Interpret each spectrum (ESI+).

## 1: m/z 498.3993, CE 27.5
strong (>30%): 57.0707 [C4H9+] 71.0862 [C5H11+] 85.1017 [C6H13+] 89.0602 [C4H9O2+] 133.0858 [C6H13O3+] 177.1120 [C8H17O4+] 283.1747 [C12H27O7+]
medium (5-30%): 59.0499 [C3H7O+] 199.2054 [C13H27O+] 481.3727 [C25H53O8+]
Interpretation: Tentatively CCCCCCCCCCCOCCOCCOCCOCCOCCOCCOCCO or a related isomer (C25H52O8, [M+NH4]+). Class: Organooxygen compounds. Confidence 0.52.
Possible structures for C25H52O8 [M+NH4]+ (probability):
  CCCCCCCCCCOCC(C)OCCOCCOCCOCCOCCOCCO: 0.30
  CCCCCCCCCCCOCCOCCOCCOCCOCCOCCOCCO: 0.12
  not listed: 0.58

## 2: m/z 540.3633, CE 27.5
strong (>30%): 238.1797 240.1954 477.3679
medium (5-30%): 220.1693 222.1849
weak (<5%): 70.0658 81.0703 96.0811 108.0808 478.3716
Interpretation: Formula candidates: C28H50N3O7+, score 0.22. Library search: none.

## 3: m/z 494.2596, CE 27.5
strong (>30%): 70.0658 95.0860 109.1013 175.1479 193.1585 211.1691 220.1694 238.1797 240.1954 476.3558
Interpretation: By mass alone: 109.1013 C8H13+, 95.0860 C7H11+, 70.0658 C4H8N+. No formula scored well. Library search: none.

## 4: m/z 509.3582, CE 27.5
strong (>30%): 238.1798 [C14H24NO2+] 509.3574 [C28H49N2O6+ (precursor)]
medium (5-30%): 84.0813 [C5H10N+] 85.0653 [C5H9O+] 220.1694 [C14H22NO+] 272.1852 [C14H26NO4+]
weak (<5%): 70.0658 [C4H8N+] 102.0917 [C5H12NO+] 108.0809 [C7H10N+] 491.3479 [C28H47N2O5+]
Interpretation: Ion C28H49N2O6+, likely [M+H]+ of C28H48N2O6; structure open. Confidence 0.74.

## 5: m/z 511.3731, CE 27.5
strong (>30%): 240.1954 [C14H26NO2+] 511.3736 [C28H51N2O6+ (precursor)]
medium (5-30%): 70.0658 [C4H8N+] 81.0705 [C6H9+] 95.0859 [C7H11+] 222.1849 [C14H24NO+] 238.1797 [C14H24NO2+] 272.1852 [C14H26NO4+] 475.3530 [C28H47N2O4+] 493.3631 [C28H49N2O5+]
Interpretation: Ion C28H51N2O6+, likely [M+H]+ of C28H50N2O6; structure open. Confidence 0.84.
Possible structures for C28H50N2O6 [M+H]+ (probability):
  CC1NC2CCCCC(O)C(O)CC(=O)OC3CCC(CCCCCCCC(=O)OC1CC2)NC3C (in silico): 0.05
  CC1NC2CCCC(O)C(O)CCC(=O)OC3CCC(CCCCCCCC(=O)OC1CC2)NC3C (in silico): 0.05
  not listed: 0.90

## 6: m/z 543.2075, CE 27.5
strong (>30%): 149.0232 [C8H5O3+]
medium (5-30%): 57.0707 [C4H9+] 70.0658 203.0698 [C12H11O3+] 205.0859 [C12H13O3+] 240.1957 241.1990 277.1430 [C16H21O4+] 479.3811 480.3858
Interpretation: Ion C25H35O13+, likely [M+H]+ of C25H34O13; structure open. Confidence 0.73.

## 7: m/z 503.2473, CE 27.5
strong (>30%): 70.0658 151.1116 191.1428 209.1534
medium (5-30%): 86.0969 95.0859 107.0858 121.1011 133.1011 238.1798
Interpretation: By mass alone: 133.1011 C10H13+, 121.1011 C9H13+, 107.0858 C8H11+, 95.0859 C7H11+, 86.0969 C5H12N+, 70.0658 C4H8N+. No formula scored well. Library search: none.

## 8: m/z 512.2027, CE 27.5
strong (>30%): 309.0867 [C17H13N2O4+] 327.0970 [C17H15N2O5+] 387.1181 [C19H19N2O7+]
medium (5-30%): 70.0658 [C4H8N+] 239.0811 [C14H11N2O2+] 267.0760 [C15H11N2O3+] 281.0919 [C16H13N2O3+] 355.0919 [C18H15N2O6+] 373.1027 [C18H17N2O7+] 480.1758 [C25H26N3O7+]
Interpretation: Ion formula probably C26H30N3O8+. Confidence 0.53.

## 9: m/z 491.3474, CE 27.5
strong (>30%): 491.3473 [C28H47N2O5+ (precursor)]
medium (5-30%): 108.0810 [C7H10N+] 218.1536 [C14H20NO+] 220.1693 [C14H22NO+] 236.1645 [C14H22NO2+] 238.1798 [C14H24NO2+] 254.1749 [C14H24NO3+] 256.1904 [C14H26NO3+] 473.3376 [C28H45N2O4+]
weak (<5%): 272.1852 [C14H26NO4+]
Interpretation: Ion C28H47N2O5+, likely [M+H]+ of C28H46N2O5; structure open. Class: Pyridines and derivatives. Confidence 0.86.

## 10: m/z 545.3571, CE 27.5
strong (>30%): 238.1797 [C14H24NO2+] 545.3580 [C31H49N2O6+ (precursor)]
medium (5-30%): 70.0659 [C4H8N+] 81.0704 [C6H9+] 108.0810 [C7H10N+] 220.1692 [C14H22NO+] 240.1956 [C14H26NO2+] 290.1744 [C17H24NO3+] 308.1852 [C17H26NO4+] 527.3484 [C31H47N2O5+]
Interpretation: Ion formula probably C31H49N2O6+. Confidence 0.53.

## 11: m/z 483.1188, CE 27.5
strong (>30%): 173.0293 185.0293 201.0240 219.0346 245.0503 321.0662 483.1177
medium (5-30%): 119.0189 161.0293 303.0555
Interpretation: Losses from the precursor: C6H10O5 to 321.0662, C6H12O6 to 303.0555. No formula scored well. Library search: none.

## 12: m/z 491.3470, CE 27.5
strong (>30%): 491.3472 [C28H47N2O5+ (precursor)]
medium (5-30%): 108.0810 [C7H10N+] 218.1535 [C14H20NO+] 220.1692 [C14H22NO+] 236.1640 [C14H22NO2+] 238.1797 [C14H24NO2+] 254.1747 [C14H24NO3+] 256.1901 [C14H26NO3+]
weak (<5%): 67.0549 [C5H7+] 107.0731 [C7H9N+•]
Interpretation: Ion C28H47N2O5+, likely [M+H]+ of C28H46N2O5; structure open. Class: Pyridines and derivatives. Confidence 0.86.

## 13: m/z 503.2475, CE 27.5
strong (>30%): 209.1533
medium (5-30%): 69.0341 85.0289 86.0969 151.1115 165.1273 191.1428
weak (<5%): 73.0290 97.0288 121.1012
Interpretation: By mass alone: 86.0969 C5H12N+, 85.0289 C4H5O2+, 69.0341 C4H5O+. No formula scored well. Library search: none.

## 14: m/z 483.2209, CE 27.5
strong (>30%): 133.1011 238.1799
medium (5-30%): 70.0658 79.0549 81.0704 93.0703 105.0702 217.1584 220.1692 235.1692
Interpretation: By mass alone: 133.1011 C10H13+, 105.0702 C8H9+, 93.0703 C7H9+, 81.0704 C6H9+, 79.0549 C6H7+, 70.0658 C4H8N+. No formula scored well. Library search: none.

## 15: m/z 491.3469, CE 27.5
strong (>30%): 238.1797 [C14H24NO2+] 491.3472 [C28H47N2O5+ (precursor)]
medium (5-30%): 218.1537 [C14H20NO+] 220.1692 [C14H22NO+] 236.1642 [C14H22NO2+] 254.1746 [C14H24NO3+]
weak (<5%): 67.0549 [C5H7+] 107.0732 108.0810 [C7H10N+] 256.1903 [C14H26NO3+]
Interpretation: Ion C28H47N2O5+, likely [M+H]+ of C28H46N2O5; structure open. Class: Pyridines and derivatives. Confidence 0.86.

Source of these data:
Species named by the depositors: Carica papaya
MS platform: Q Exactive
Study: Reference metabolome of Carica papaya, several tissues, redundant spectra removed
